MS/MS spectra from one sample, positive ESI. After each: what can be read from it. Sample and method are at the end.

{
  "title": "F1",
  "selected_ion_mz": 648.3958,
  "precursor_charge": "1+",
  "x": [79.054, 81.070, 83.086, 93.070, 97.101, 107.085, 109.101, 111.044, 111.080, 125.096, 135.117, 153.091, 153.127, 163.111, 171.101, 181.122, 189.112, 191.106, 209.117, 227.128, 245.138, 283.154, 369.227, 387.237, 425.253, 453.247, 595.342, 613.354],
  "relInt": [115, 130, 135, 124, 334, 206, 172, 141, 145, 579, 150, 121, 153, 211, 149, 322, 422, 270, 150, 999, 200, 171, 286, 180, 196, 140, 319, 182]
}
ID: Ion C32H58NO12+, likely [M+NH4]+ of C32H54O12; structure open. Estimated probability 0.90. RT 5.2 min.
Fragment ions: 425.253 C23H37O7+; 387.237 C20H35O7+; 369.227 C20H33O6+; 283.154 C15H23O5+; 245.138 C12H21O5+; 227.128 C12H19O4+; 209.117 C12H17O3+; 191.106 C12H15O2+; 189.112 C9H17O4+; 181.122 C11H17O2+; 171.101 C9H15O3+; 163.111 C11H15O+; 153.127 C10H17O+; 153.091 C9H13O2+; 135.117 C10H15+; 111.080 C7H11O+; 111.044 C6H7O2+; 109.101 C8H13+; 107.085 C8H11+; 97.101 C7H13+; 93.070 C7H9+; 83.086 C6H11+; 81.070 C6H9+; 79.054 C6H7+

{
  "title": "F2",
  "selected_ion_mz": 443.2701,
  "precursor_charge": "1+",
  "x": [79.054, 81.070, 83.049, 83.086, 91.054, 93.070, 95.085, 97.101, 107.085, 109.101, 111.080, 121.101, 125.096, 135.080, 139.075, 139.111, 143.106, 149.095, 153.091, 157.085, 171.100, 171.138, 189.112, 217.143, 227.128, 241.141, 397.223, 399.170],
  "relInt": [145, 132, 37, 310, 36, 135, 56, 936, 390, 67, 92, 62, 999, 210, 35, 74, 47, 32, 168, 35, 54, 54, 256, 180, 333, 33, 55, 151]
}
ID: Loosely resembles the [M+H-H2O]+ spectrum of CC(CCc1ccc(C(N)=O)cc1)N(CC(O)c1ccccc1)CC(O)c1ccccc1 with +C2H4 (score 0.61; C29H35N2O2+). By mass alone: 171.138 C10H19O2+, 121.101 C9H13+, 111.080 C7H11O+, 109.101 C8H13+, 107.085 C8H11+, 97.101 C7H13+, 95.085 C7H11+, 93.070 C7H9+, 83.086 C6H11+, 81.070 C6H9+, 79.054 C6H7+. RT 5.2 min.

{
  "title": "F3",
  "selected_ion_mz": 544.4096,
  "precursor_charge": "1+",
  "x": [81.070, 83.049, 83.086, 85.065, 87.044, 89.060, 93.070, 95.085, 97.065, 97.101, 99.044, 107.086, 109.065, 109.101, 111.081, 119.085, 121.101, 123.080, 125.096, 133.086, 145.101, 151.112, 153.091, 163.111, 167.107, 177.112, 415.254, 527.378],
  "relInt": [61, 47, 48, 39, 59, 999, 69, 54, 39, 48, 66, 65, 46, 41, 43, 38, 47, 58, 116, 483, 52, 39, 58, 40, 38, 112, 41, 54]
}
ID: By mass alone: 145.101 C11H13+, 133.086 C6H13O3+, 107.086 C8H11+, 99.044 C5H7O2+, 95.085 C7H11+, 93.070 C7H9+, 89.060 C4H9O2+, 87.044 C4H7O2+, 81.070 C6H9+. Possible markers: 133.086 (polyethylene glycol unit), 89.060 (polyethylene glycol unit). RT 5.2 min.

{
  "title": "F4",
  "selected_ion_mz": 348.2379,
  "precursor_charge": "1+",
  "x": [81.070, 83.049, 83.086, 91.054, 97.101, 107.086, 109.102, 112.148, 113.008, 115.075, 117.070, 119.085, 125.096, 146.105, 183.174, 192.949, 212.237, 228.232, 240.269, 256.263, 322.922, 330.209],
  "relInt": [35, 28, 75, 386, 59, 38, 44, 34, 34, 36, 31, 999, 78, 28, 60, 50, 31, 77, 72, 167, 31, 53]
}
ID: Ion formula probably C17H34NO6+. A better scan would help confirm this. Estimated probability 0.73. RT 5.2 min.
Fragment ions: 228.232 C14H30NO+ (C3H4O5 lost); 183.174 C12H23O+ (C5H11NO5 lost); 119.085 C9H11+; 109.102 C8H13+; 97.101 C7H13+; 91.054 C7H7+; 83.086 C6H11+

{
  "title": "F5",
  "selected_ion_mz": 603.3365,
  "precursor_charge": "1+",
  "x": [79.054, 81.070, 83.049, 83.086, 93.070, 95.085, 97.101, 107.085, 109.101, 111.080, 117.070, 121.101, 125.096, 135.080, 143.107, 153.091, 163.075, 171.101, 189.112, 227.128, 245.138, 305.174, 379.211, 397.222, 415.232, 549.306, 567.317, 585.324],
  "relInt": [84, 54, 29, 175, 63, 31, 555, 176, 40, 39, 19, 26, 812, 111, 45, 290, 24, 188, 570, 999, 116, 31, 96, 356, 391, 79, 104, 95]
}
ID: Ion formula probably C30H51O12+. RT 5.2 min.
Fragment ions: 585.324 C30H49O11+ (H2O lost); 567.317 C30H47O10+ (2 H2O lost); 549.306 C30H45O9+ (3 H2O lost); 415.232 C21H35O8+ (C9H16O4 lost); 397.222 C21H33O7+; 379.211 C21H31O6+; 245.138 C12H21O5+; 227.128 C12H19O4+; 189.112 C9H17O4+; 171.101 C9H15O3+; 153.091 C9H13O2+; 143.107 C8H15O2+; 107.085 C8H11+; 97.101 C7H13+; 93.070 C7H9+; 83.086 C6H11+; 81.070 C6H9+; 79.054 C6H7+

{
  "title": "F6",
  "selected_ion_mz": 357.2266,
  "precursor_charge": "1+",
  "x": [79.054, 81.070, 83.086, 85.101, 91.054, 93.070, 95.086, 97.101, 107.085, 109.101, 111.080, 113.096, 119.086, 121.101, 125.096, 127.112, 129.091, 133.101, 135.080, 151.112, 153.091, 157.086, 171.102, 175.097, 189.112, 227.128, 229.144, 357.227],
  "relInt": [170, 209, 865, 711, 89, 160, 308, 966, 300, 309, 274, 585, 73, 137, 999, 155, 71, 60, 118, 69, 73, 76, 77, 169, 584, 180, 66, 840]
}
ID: Ion C19H33O6+, likely [M+H]+ of C19H32O6; structure open. A better scan would help confirm this. Estimated probability 0.74. RT 5.2 min.
Fragment ions: 357.227 precursor; 229.144 C12H21O4+ (C7H12O2 lost); 227.128 C12H19O4+ (C7H14O2 lost); 189.112 C9H17O4+ (C10H16O2 lost); 175.097 C8H15O4+ (C11H18O2 lost); 171.102 C9H15O3+ (C10H18O3 lost); 157.086 C8H13O3+; 153.091 C9H13O2+; 151.112 C10H15O+; 133.101 C10H13+; 129.091 C7H13O2+; 127.112 C8H15O+; 121.101 C9H13+; 119.086 C9H11+; 113.096 C7H13O+; 111.080 C7H11O+; 109.101 C8H13+; 107.085 C8H11+; 97.101 C7H13+; 95.086 C7H11+; 93.070 C7H9+; 91.054 C7H7+; 85.101 C6H13+; 83.086 C6H11+; 81.070 C6H9+; 79.054 C6H7+

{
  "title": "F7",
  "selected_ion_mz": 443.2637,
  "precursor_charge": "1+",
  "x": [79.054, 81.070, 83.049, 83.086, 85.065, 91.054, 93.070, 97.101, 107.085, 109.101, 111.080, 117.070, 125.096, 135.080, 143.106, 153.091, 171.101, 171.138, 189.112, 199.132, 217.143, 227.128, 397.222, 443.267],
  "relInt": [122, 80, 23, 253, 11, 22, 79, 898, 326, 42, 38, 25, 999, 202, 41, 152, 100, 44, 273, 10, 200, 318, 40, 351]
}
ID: Ion formula probably C23H39O8+. Estimated probability 0.78. RT 5.2 min.
Fragment ions: 443.267 precursor; 397.222 C21H33O7+ (C2H6O lost); 227.128 C12H19O4+; 217.143 C11H21O4+; 189.112 C9H17O4+; 171.138 C10H19O2+; 171.101 C9H15O3+; 153.091 C9H13O2+; 143.106 C8H15O2+; 109.101 C8H13+; 107.085 C8H11+; 97.101 C7H13+; 93.070 C7H9+; 83.086 C6H11+; 81.070 C6H9+; 79.054 C6H7+

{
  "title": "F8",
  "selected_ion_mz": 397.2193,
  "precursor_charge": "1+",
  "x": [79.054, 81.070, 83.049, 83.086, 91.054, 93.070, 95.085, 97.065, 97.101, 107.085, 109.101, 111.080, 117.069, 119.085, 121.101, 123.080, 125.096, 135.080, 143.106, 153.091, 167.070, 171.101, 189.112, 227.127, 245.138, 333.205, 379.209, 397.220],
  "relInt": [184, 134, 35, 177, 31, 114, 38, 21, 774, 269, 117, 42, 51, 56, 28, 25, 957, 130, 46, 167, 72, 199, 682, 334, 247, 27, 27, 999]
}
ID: Ranked ion formulas (unconfirmed): C19H34NaO7+ (100% of fragment height). By mass alone: 171.101 C9H15O3+, 119.085 C9H11+, 117.069 C9H9+, 109.101 C8H13+, 107.085 C8H11+, 97.101 C7H13+, 93.070 C7H9+, 83.086 C6H11+, 81.070 C6H9+, 79.054 C6H7+. RT 5.2 min.

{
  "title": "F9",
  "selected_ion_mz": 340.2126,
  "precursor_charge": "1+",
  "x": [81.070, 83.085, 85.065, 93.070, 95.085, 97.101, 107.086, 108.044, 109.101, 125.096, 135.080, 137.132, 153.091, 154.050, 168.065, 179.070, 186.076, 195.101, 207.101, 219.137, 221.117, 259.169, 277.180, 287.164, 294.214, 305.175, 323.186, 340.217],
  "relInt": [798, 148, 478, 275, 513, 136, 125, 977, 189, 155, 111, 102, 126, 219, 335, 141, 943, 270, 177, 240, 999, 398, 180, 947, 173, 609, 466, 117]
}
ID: Ion formula probably C18H30NO5+. Estimated probability 0.77. RT 5.2 min.
Fragment ions: 323.186 C18H27O5+ (NH3 lost); 305.175 C18H25O4+ (H2O + NH3 lost); 287.164 C18H23O3+ (2 H2O + NH3 lost); 277.180 C17H25O3+ (CH5NO2 lost); 259.169 C17H23O2+ (CH7NO3 lost); 221.117 C13H17O3+ (C5H13NO2 lost); 219.137 C14H19O2+ (C4H11NO3 lost); 207.101 C12H15O3+ (C6H15NO2 lost); 195.101 C11H15O3+ (C7H15NO2 lost); 186.076 C8H12NO4+ (C10H18O lost); 179.070 C10H11O3+ (C8H19NO2 lost); 168.065 C8H10NO3+ (C10H20O2 lost); 154.050 C7H8NO3+ (C11H22O2 lost); 153.091 C9H13O2+ (C9H17NO3 lost); 137.132 C10H17+; 109.101 C8H13+; 107.086 C8H11+; 97.101 C7H13+; 95.085 C7H11+; 93.070 C7H9+; 85.065 C5H9O+; 83.085 C6H11+; 81.070 C6H9+

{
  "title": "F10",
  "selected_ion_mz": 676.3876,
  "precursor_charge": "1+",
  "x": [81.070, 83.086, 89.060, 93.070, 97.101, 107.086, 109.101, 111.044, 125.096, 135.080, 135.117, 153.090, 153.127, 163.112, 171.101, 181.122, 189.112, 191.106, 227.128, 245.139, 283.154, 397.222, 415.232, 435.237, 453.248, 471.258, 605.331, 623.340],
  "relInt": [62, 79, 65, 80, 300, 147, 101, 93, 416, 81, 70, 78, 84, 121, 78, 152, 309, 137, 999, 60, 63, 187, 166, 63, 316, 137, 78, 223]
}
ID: Ranked ion formulas (unconfirmed): C33H58NO13+ (100% of fragment height). By mass alone: 163.112 C11H15O+, 153.127 C10H17O+, 135.117 C10H15+, 111.044 C6H7O2+, 109.101 C8H13+, 107.086 C8H11+, 97.101 C7H13+, 93.070 C7H9+, 89.060 C4H9O2+, 83.086 C6H11+, 81.070 C6H9+. RT 5.3 min.

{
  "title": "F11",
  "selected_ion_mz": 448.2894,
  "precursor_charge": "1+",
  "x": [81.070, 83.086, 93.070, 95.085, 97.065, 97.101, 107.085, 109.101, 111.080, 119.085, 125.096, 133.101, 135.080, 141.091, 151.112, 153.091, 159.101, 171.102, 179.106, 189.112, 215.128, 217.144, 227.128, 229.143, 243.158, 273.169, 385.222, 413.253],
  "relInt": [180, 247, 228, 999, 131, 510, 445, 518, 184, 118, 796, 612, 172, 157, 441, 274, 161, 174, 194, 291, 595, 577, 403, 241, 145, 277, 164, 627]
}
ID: Ion formula probably C22H42NO8+. Estimated probability 0.62. RT 5.3 min.
Fragment ions: 413.253 C22H37O7+ (H2O + NH3 lost); 385.222 C20H33O7+ (C2H9NO lost); 273.169 C14H25O5+ (C8H17NO3 lost); 243.158 C13H23O4+; 229.143 C12H21O4+; 227.128 C12H19O4+; 217.144 C11H21O4+; 215.128 C11H19O4+; 189.112 C9H17O4+; 179.106 C11H15O2+; 171.102 C9H15O3+; 159.101 C8H15O3+; 153.091 C9H13O2+; 151.112 C10H15O+; 141.091 C8H13O2+; 133.101 C10H13+; 119.085 C9H11+; 111.080 C7H11O+; 109.101 C8H13+; 107.085 C8H11+; 97.101 C7H13+; 97.065 C6H9O+; 95.085 C7H11+; 93.070 C7H9+; 83.086 C6H11+; 81.070 C6H9+

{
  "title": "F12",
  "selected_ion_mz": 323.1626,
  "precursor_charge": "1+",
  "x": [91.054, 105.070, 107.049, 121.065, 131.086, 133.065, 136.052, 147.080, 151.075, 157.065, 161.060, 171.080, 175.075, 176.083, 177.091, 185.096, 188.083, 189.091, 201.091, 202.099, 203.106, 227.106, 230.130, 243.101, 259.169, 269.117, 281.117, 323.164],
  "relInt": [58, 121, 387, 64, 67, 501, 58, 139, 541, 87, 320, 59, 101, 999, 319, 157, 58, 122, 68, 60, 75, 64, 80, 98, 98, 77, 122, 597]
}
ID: By mass alone: 131.086 C10H11+, 121.065 C8H9O+, 107.049 C7H7O+, 105.070 C8H9+, 91.054 C7H7+. RT 5.3 min.

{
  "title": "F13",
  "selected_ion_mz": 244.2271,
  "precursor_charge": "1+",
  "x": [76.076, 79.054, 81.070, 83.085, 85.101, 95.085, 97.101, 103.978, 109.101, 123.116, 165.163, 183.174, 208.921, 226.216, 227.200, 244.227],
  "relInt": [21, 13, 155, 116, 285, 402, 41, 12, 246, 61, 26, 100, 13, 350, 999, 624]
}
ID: [M+H]+ of C14H29NO2; a weak lead is N-lauroylethanolamine, CCCCCCCCCCCC(=O)NCCO or something close to it. Likely class: Organonitrogen compounds. Estimated probability 0.52. RT 5.3 min.
Ranked candidates for C14H29NO2 [M+H]+: N-lauroylethanolamine, CCCCCCCCCCCC(=O)NCCO, p=52%; N-(3-hydroxypropyl)undecanamide, CCCCCCCCCCC(=O)NCCCO, p=11%; 2-aminoethyl dodecanoate, CCCCCCCCCCCC(=O)OCCN, p=5%; not listed, p=32%
Fragment ions: 244.227 precursor; 227.200 C14H27O2+ (NH3 lost); 226.216 C14H28NO+ (H2O lost); 183.174 C12H23O+ (C2H7NO lost); 123.116 C9H15+ (C5H15NO2 lost); 109.101 C8H13+ (C6H17NO2 lost); 97.101 C7H13+ (C7H17NO2 lost); 95.085 C7H11+ (C7H19NO2 lost); 85.101 C6H13+ (C8H17NO2 lost); 83.085 C6H11+ (C8H19NO2 lost); 81.070 C6H9+ (C8H21NO2 lost)

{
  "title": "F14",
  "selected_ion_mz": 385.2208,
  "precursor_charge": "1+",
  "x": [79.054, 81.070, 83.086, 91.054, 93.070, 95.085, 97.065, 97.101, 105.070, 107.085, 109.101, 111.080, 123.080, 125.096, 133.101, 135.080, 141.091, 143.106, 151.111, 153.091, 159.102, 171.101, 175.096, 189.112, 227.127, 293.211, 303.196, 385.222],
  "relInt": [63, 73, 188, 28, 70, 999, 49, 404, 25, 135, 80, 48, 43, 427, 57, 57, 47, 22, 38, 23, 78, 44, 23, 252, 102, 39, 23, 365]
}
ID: Ranked ion formulas (unconfirmed): C20H33O7+ (100% of fragment height). By mass alone: 159.102 C8H15O3+, 133.101 C10H13+, 109.101 C8H13+, 107.085 C8H11+, 97.101 C7H13+, 95.085 C7H11+, 93.070 C7H9+, 83.086 C6H11+, 81.070 C6H9+, 79.054 C6H7+. RT 5.3 min.

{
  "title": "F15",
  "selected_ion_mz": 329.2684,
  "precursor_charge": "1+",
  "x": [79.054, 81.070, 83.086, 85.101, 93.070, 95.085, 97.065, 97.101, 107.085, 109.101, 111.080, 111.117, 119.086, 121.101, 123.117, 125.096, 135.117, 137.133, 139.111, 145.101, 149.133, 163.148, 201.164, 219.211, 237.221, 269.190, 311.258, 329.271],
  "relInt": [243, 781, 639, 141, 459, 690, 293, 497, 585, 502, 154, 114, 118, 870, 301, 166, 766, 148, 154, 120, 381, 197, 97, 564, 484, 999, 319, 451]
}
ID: The ion is C19H37O4+. Likely class: Glycerolipids. Estimated probability 1.00. RT 5.3 min.
Fragment ions: 329.271 precursor; 311.258 C19H35O3+ (H2O lost); 237.221 C16H29O+ (C3H8O3 lost); 219.211 C16H27+ (C3H10O4 lost); 163.148 C12H19+ (C7H18O4 lost); 149.133 C11H17+ (C8H20O4 lost); 145.101 C11H13+ (C8H24O4 lost); 139.111 C9H15O+ (C10H22O3 lost); 137.133 C10H17+ (C9H20O4 lost); 135.117 C10H15+ (C9H22O4 lost); 123.117 C9H15+; 121.101 C9H13+; 119.086 C9H11+; 111.117 C8H15+; 111.080 C7H11O+; 109.101 C8H13+; 107.085 C8H11+; 97.101 C7H13+; 97.065 C6H9O+; 95.085 C7H11+; 93.070 C7H9+; 85.101 C6H13+; 83.086 C6H11+; 81.070 C6H9+; 79.054 C6H7+

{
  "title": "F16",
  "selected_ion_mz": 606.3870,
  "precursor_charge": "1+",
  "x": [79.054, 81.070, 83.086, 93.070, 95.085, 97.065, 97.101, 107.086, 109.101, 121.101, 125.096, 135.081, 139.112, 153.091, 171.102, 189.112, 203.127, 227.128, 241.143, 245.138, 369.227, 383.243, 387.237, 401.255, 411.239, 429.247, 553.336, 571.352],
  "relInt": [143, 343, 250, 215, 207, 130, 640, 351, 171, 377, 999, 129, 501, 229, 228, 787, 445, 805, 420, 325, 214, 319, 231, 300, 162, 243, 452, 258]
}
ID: Ion formula probably C30H56NO11+. RT 5.3 min.
Fragment ions: 553.336 C30H49O9+ (2 H2O + NH3 lost); 429.247 C22H37O8+ (C8H19NO3 lost); 387.237 C20H35O7+; 383.243 C21H35O6+; 369.227 C20H33O6+; 245.138 C12H21O5+; 241.143 C13H21O4+; 227.128 C12H19O4+; 203.127 C10H19O4+; 189.112 C9H17O4+; 171.102 C9H15O3+; 153.091 C9H13O2+; 139.112 C9H15O+; 121.101 C9H13+; 109.101 C8H13+; 107.086 C8H11+; 97.101 C7H13+; 97.065 C6H9O+; 95.085 C7H11+; 93.070 C7H9+; 83.086 C6H11+; 81.070 C6H9+; 79.054 C6H7+

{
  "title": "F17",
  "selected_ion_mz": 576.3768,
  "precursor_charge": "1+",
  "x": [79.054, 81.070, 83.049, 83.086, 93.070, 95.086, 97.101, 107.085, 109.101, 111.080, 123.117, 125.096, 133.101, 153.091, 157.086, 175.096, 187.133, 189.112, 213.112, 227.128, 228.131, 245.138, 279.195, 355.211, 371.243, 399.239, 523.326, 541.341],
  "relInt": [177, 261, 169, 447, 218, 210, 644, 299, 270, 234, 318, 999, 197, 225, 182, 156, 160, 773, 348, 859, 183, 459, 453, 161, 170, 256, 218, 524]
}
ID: Ion formula probably C29H54NO10+. Estimated probability 0.79. RT 5.3 min.
Fragment ions: 523.326 C29H47O8+ (2 H2O + NH3 lost); 399.239 C21H35O7+ (C8H19NO3 lost); 371.243 C20H35O6+; 355.211 C19H31O6+; 279.195 C17H27O3+; 245.138 C12H21O5+; 227.128 C12H19O4+; 213.112 C11H17O4+; 189.112 C9H17O4+; 187.133 C10H19O3+; 175.096 C8H15O4+; 157.086 C8H13O3+; 153.091 C9H13O2+; 133.101 C10H13+; 123.117 C9H15+; 111.080 C7H11O+; 109.101 C8H13+; 107.085 C8H11+; 97.101 C7H13+; 95.086 C7H11+; 93.070 C7H9+; 83.086 C6H11+; 83.049 C5H7O+; 81.070 C6H9+; 79.054 C6H7+

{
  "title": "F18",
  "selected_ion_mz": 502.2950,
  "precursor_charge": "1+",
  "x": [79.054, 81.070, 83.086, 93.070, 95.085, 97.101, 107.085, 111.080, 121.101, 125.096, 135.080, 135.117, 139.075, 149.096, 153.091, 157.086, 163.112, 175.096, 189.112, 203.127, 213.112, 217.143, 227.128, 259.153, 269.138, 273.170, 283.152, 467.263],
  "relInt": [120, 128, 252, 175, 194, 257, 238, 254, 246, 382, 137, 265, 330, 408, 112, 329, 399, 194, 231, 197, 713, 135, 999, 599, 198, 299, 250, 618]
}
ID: By mass alone: 163.112 C11H15O+, 157.086 C8H13O3+, 149.096 C10H13O+, 135.117 C10H15+, 121.101 C9H13+, 107.085 C8H11+, 97.101 C7H13+, 95.085 C7H11+, 93.070 C7H9+, 83.086 C6H11+, 81.070 C6H9+, 79.054 C6H7+. RT 5.3 min.

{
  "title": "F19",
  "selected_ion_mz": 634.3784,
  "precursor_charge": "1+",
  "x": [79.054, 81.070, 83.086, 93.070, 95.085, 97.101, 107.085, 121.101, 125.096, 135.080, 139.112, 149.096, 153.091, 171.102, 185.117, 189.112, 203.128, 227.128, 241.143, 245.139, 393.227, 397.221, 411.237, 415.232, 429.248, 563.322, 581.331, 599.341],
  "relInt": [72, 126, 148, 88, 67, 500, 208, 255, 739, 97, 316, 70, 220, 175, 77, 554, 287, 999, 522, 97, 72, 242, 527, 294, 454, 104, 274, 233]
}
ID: Ion formula probably C31H56NO12+. RT 5.4 min.
Fragment ions: 599.341 C31H51O11+ (H2O + NH3 lost); 581.331 C31H49O10+ (2 H2O + NH3 lost); 563.322 C31H47O9+ (H9NO3 lost); 429.248 C22H37O8+; 415.232 C21H35O8+; 411.237 C22H35O7+; 397.221 C21H33O7+; 245.139 C12H21O5+; 241.143 C13H21O4+; 227.128 C12H19O4+; 203.128 C10H19O4+; 189.112 C9H17O4+; 185.117 C10H17O3+; 171.102 C9H15O3+; 153.091 C9H13O2+; 149.096 C10H13O+; 139.112 C9H15O+; 121.101 C9H13+; 107.085 C8H11+; 97.101 C7H13+; 95.085 C7H11+; 93.070 C7H9+; 83.086 C6H11+; 81.070 C6H9+; 79.054 C6H7+

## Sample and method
Species named by the depositors: Homo sapiens
Acquired on: Q Exactive
Study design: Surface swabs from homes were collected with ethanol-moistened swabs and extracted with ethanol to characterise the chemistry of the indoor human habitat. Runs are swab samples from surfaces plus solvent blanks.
Material: surface swab
Setting: house
Extract: ethanol
Dataset: Homechem LCMS data
MassIVE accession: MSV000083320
